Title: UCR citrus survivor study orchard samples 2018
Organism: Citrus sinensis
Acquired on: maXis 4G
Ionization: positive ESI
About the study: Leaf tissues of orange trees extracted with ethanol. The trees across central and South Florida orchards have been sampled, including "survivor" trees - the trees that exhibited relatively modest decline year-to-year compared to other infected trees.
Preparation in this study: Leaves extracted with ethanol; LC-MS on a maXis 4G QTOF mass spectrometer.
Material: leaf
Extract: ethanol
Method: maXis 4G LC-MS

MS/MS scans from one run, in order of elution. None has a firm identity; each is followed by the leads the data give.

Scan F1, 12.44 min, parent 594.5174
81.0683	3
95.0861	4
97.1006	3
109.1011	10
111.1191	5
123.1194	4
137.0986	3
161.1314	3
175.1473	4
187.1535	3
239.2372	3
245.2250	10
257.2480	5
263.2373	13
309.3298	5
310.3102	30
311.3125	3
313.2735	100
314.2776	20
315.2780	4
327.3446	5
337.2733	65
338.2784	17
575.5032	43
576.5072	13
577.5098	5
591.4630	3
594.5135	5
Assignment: Ion formula probably C37H69O5+.

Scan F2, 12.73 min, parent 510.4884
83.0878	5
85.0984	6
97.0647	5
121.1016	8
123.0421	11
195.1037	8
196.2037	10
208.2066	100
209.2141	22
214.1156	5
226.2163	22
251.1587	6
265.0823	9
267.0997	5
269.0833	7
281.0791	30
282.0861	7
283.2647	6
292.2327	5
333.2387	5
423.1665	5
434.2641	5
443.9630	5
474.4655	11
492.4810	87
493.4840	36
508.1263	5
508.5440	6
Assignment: Likely formula C32H63NO3 ([M+H]+, ion C32H64NO3+). Class: Sphingolipids.
Peaks: 474.4655: C32H60NO+ (2 H2O lost) | 226.2163: C14H28NO+ | 208.2066: C14H26N+ | 121.1016: C9H13+ | 97.0647: C6H9O+

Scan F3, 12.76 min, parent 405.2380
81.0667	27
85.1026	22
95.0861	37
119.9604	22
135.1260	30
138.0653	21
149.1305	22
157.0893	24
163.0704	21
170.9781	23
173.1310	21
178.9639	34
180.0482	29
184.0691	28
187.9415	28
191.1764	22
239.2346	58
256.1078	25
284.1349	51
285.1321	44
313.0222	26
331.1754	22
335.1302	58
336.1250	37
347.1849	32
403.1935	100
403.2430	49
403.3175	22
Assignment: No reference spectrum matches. No formula scored well. By mass alone: 95.0861 C7H11+.
